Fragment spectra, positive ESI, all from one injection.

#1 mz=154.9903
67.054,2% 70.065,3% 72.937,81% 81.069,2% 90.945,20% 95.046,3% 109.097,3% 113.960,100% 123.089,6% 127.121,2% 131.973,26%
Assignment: Reads as inorganic or metal-containing ion. (p = 0.80). tR 429 s.

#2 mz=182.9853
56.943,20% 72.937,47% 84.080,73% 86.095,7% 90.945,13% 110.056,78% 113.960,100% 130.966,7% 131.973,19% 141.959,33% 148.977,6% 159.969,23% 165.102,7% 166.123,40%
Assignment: Reads as inorganic or metal-containing ion. A better scan would help confirm this. (p = 0.78). tR 429 s.

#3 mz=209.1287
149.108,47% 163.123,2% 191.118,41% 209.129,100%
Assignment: Ion formula probably C11H17N2O2+. A better scan would help confirm this. (p = 0.90). tR 431 s.
Peaks:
149.108 = C9H13N2+ (loss of C2H4O2)
209.129 = precursor

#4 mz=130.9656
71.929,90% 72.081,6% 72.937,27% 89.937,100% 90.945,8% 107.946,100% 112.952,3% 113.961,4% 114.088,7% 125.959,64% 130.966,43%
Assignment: Reads as inorganic or metal-containing ion. (p = 0.80). tR 432 s.

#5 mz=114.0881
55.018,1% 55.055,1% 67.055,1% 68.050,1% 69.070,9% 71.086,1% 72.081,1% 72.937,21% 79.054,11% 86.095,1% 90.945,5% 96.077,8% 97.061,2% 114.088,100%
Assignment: Precursor loses H2O to 96.077. tR 432 s.

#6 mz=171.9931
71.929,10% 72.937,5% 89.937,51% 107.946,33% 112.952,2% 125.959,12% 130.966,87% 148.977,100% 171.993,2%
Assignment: Reads as inorganic or metal-containing ion. (p = 0.80). tR 432 s.

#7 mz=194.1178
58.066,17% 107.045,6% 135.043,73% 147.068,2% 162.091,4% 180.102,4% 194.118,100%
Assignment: [M]+ of C11H16NO2; best candidate, uncertain: (4-carboxyphenyl)methyl-trimethylazanium, C[N+](C)(C)Cc1ccc(C(=O)O)cc1. (p = 0.57). tR 433 s.
Possible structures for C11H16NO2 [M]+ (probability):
(4-carboxyphenyl)methyl-trimethylazanium, C[N+](C)(C)Cc1ccc(C(=O)O)cc1: 57%
(3-carboxyphenyl)methyl-trimethylazanium, C[N+](C)(C)Cc1cccc(C(=O)O)c1: 6%
something else: 37%
Peaks:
58.066 = C3H8N+
135.043 = C8H7O2+ (loss of C3H9N)
162.091 = C10H12NO+ (loss of CH4O)
180.102 = C10H14NO2+ (loss of CH2)
194.118 = precursor

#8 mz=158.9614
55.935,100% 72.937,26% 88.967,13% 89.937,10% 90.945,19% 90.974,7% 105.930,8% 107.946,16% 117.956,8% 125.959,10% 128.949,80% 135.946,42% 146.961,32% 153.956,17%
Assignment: Reads as inorganic or metal-containing ion. (p = 0.80). tR 433 s.

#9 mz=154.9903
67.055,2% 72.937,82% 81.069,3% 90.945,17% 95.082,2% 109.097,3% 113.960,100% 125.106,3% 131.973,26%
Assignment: Reads as inorganic or metal-containing ion. (p = 0.80). tR 434 s.

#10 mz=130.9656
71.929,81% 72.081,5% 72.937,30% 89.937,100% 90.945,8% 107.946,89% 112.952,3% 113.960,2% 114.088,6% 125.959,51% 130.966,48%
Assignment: Reads as inorganic or metal-containing ion. (p = 0.80). tR 436 s.

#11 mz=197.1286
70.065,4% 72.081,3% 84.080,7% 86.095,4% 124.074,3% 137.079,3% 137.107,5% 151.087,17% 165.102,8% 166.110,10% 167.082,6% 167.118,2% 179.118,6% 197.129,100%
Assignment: Ion formula probably C10H17N2O2+. (p = 0.69). tR 437 s.
Peaks:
70.065 = C4H8N+
72.081 = C4H10N+
84.080 = C5H10N+
86.095 = C5H12N+
137.107 = C8H13N2+ (loss of C2H4O2)
151.087 = C8H11N2O+ (loss of C2H6O)
165.102 = C9H13N2O+ (loss of CH4O)
166.110 = C9H14N2O+•
167.082 = C8H11N2O2+ (loss of C2H6)
179.118 = C10H15N2O+ (loss of H2O)
197.129 = precursor

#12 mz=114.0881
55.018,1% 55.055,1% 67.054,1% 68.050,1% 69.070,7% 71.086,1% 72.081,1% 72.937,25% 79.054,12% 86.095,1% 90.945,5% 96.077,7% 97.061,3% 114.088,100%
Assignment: Precursor loses NH3 to 97.061, H2O to 96.077. tR 437 s.

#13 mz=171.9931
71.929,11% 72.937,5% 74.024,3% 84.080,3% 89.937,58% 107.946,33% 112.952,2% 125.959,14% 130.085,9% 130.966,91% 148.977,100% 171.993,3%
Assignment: Reads as inorganic or metal-containing ion. (p = 0.80). tR 437 s.

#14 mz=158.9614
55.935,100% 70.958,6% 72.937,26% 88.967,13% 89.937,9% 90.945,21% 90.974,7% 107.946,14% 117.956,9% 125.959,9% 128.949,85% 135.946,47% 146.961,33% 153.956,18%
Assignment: Reads as inorganic or metal-containing ion. (p = 0.80). tR 438 s.

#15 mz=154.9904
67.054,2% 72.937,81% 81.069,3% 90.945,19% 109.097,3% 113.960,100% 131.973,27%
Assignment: Reads as inorganic or metal-containing ion. (p = 0.80). tR 439 s.

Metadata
Organism or sample type: Caenorhabditis elegans
Mass spectrometer: Q Exactive HF
Preparation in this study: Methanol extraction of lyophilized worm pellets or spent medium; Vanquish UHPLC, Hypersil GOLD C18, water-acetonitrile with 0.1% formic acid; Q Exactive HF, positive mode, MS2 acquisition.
Sample: method: positive ion mode; material: worm body (endo-metabolome); genotype: cest-33 mutant
Dataset: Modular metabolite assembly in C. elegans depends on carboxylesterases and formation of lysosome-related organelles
